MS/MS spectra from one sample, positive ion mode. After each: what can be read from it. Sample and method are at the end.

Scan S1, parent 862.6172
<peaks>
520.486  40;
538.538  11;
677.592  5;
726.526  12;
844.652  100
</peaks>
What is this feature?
Best ion formula, uncertain: C46H88NO13+. A better scan would help confirm this. Much of the strong signal is not assigned to this ion. Observed at 33.5 min.

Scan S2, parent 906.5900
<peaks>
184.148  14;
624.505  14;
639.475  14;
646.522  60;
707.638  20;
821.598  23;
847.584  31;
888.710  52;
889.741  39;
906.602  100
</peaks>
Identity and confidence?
Best ion formula, uncertain: C47H87NO13P+. What was isolated is the M+2 isotope of that ion. Observed at 35.7 min.

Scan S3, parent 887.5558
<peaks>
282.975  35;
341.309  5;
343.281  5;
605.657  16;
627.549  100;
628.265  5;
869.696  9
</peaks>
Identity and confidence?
Likely the lipid PI 38:4 (C47H83O13P, [M+H]+). A better scan would help confirm this. Observed at 33.9 min.
Annotated peaks: 627.549 C38H75O6+ | 343.281 C20H39O4+

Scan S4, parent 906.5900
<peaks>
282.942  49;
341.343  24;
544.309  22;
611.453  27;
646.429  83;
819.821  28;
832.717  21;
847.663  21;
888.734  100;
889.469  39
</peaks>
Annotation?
Best ion formula, uncertain: C47H87NO13P+. What was isolated is the M+2 isotope of that ion. Observed at 34.5 min.

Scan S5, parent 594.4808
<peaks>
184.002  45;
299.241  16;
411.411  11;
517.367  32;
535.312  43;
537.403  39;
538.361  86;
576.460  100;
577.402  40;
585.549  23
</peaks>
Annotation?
The ion is C32H69NO6P+. A better scan would help confirm this. Much of the strong signal is not assigned to this ion. Observed at 36.5 min.

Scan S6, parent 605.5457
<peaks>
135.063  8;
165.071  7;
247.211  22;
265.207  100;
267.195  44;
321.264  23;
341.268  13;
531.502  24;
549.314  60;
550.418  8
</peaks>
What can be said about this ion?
Best ion formula, uncertain: C39H73O4+. A better scan would help confirm this. Observed at 35.6 min.

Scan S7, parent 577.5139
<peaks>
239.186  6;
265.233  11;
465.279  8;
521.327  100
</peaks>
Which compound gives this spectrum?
The ion is C37H69O4+. A better scan would help confirm this. Much of the strong signal is not assigned to this ion. Observed at 33.9 min.

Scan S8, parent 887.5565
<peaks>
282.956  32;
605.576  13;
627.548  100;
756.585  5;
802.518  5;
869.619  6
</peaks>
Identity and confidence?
A weak lead: PI 38:4, C47H83O13P, [M+H]+. A better scan would help confirm this. Observed at 34.9 min.
Annotated peaks: 627.548 C45H71O+

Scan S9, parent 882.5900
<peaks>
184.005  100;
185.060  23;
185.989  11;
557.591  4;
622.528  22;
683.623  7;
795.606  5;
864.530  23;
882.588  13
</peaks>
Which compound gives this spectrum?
Best ion formula, uncertain: C52H85NO8P+. A better scan would help confirm this. Observed at 33.7 min.

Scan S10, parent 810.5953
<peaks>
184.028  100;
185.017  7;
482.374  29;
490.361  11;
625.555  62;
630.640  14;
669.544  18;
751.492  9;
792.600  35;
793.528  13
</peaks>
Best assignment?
Best ion formula, uncertain: C46H85NO8P+. A better scan would help confirm this. Observed at 35.6 min.

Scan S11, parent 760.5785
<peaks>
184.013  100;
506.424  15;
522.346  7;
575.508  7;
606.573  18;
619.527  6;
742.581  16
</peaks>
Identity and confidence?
A weak lead: PA 39:2, C42H79O8P, [M+NH4]+. A better scan would help confirm this. Observed at 33.6 min.
Annotated peaks: 619.527 C39H71O5+

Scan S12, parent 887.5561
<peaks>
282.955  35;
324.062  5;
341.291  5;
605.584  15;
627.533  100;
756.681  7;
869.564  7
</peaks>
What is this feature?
C47H84O13P+; most likely C47H83O13P as [M+H]+. No structure assigned. Observed at 36.2 min.
Annotated peaks: 627.533 C41H71O4+ | 605.584 C40H77O3+

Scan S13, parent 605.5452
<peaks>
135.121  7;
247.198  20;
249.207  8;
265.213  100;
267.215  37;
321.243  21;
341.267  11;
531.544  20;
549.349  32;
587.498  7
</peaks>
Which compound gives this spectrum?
Best ion formula, uncertain: C39H73O4+. Observed at 34.4 min.
Annotated peaks: 531.544 C37H71O+ (C2H2O3 lost) | 341.267 C20H37O4+ | 265.213 C17H29O2+

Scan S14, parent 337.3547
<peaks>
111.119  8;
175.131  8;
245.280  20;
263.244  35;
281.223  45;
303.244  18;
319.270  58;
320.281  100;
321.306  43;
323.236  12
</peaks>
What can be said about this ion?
Best ion formula, uncertain: C22H45N2+. A better scan would help confirm this. Much of the strong signal is not assigned to this ion. Observed at 34.1 min.

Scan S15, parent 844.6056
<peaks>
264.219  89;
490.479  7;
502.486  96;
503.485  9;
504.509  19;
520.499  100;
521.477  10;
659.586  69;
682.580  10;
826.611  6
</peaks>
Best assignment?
Best ion formula, uncertain: C46H86NO12+. A better scan would help confirm this. Observed at 33.5 min.

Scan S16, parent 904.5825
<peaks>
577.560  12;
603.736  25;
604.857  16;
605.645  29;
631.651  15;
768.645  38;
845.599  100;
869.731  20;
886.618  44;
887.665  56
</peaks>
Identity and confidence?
Best ion formula, uncertain: C47H87NO13P+. Observed at 36.1 min.

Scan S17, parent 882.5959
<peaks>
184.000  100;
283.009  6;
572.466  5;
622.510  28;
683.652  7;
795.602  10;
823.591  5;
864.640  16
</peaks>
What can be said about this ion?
Best ion formula, uncertain: C52H85NO8P+. A better scan would help confirm this. Observed at 36.3 min.

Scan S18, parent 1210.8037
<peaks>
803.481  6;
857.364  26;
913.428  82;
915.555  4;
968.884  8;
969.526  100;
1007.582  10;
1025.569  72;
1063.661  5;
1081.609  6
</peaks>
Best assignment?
Best ion formula, uncertain: C61H109N11NaO12+. Much of the strong signal is not assigned to this ion. Observed at 34.6 min.

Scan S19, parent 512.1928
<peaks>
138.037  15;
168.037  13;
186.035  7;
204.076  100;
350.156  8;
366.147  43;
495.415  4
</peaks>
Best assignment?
Tentatively globo-H, CC(=O)NC1C(O)OC(CO)C(O)C1OC1OC(CO)C(O)C(O)C1OC1OC(C)C(O)C(O)C1O or a related isomer (C20H35NO15, [M+H-H2O]+). Class: Organooxygen compounds. A better scan would help confirm this. Observed at 33.6 min.
Structure candidates for C20H35NO15 [M+H-H2O]+, most likely first: globo-H, CC(=O)NC1C(O)OC(CO)C(O)C1OC1OC(CO)C(O)C(O)C1OC1OC(C)C(O)C(O)C1O (0.28) | Glycan Le-X Trisaccharide, CC(=O)NC1C(O)OC(CO)C(OC2OC(CO)C(O)C(O)C2O)C1OC1OC(C)C(O)C(O)C1O (0.07) | Glycan Le-A Trisaccharide, CC(=O)NC1C(O)OC(CO)C(OC2OC(C)C(O)C(O)C2O)C1OC1OC(CO)C(O)C(O)C1O (0.05) | other (0.60)
Annotated peaks: 350.156 C18H24NO6+ | 204.076 C12H12O3+•

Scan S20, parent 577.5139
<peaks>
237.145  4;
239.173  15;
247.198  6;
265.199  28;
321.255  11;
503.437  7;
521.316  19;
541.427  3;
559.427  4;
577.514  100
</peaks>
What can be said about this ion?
The ion is C37H69O4+. A better scan would help confirm this. Observed at 32.9 min.

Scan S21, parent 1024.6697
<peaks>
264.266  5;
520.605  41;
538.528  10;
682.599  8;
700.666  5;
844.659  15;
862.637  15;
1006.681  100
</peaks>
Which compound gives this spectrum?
Best ion formula, uncertain: C52H98NO18+. Much of the strong signal is not assigned to this ion. Observed at 35.1 min.

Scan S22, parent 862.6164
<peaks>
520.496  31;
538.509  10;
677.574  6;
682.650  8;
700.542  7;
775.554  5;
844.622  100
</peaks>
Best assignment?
Best ion formula, uncertain: C46H88NO13+. A better scan would help confirm this. Observed at 36.3 min.

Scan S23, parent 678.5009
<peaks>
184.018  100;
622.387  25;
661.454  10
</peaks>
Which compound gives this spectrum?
The ion is C36H73NO8P+. A better scan would help confirm this. Much of the strong signal is not assigned to this ion. Observed at 35.9 min.

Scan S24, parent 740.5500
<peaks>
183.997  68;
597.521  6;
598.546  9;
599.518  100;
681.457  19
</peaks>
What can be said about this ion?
Best ion formula, uncertain: C42H79NO7P+. A better scan would help confirm this. Observed at 36.5 min.

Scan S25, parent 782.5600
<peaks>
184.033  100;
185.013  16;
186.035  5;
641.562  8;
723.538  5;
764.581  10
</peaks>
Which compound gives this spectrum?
A weak lead: PE 37:1, C42H82NO8P, [M+Na]+. Another ion of the same compound would help confirm this. Observed at 33.7 min.

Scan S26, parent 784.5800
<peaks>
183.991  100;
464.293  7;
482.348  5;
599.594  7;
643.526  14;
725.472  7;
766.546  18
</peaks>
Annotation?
Best ion formula, uncertain: C44H83NO8P+. Class: Glycerophospholipids. Observed at 35.0 min.
Annotated peaks: 766.546 C44H79O8P+• | 643.526 C41H71O5+ | 599.594 C38H79O4+ | 183.991 C7H5O4P+•

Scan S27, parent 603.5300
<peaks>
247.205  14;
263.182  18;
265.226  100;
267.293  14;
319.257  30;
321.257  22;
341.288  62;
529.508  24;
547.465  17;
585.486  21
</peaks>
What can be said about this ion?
The ion is C39H71O4+. A better scan would help confirm this. Observed at 34.6 min.

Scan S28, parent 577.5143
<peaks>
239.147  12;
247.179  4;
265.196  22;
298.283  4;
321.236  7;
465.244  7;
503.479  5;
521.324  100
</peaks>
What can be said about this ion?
Best ion formula, uncertain: C37H69O4+. A better scan would help confirm this. Much of the strong signal is not assigned to this ion. Observed at 35.3 min.

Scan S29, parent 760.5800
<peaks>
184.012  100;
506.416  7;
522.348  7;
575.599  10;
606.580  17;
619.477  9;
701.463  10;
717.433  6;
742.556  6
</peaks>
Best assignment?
A weak lead: PC 34:1, C42H82NO8P, [M+H]+. A better scan would help confirm this. Observed at 35.9 min.
Annotated peaks: 606.580 C39H76NO3+ | 506.416 C31H56NO4+

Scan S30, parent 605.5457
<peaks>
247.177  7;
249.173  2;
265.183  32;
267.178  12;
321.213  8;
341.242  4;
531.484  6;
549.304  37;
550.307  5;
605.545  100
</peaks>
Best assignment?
The ion is C39H73O4+. A better scan would help confirm this. Observed at 33.4 min.

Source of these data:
Sample origin: Homo sapiens
Mass spectrometer: LTQ Orbitrap Velos
Study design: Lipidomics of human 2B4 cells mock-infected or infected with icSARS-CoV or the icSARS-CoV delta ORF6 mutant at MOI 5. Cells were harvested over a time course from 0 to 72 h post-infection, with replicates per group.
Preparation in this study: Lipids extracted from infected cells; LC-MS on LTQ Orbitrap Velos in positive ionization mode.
Strain: 2B4
Material: cells
Dose: MOI 5
Treatment: icSARS-CoV delta ORF6 mutant infection
Time: 0 h post-infection
Method: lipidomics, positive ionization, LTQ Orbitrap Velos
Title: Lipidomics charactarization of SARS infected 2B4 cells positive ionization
Keywords: proteomics
MassIVE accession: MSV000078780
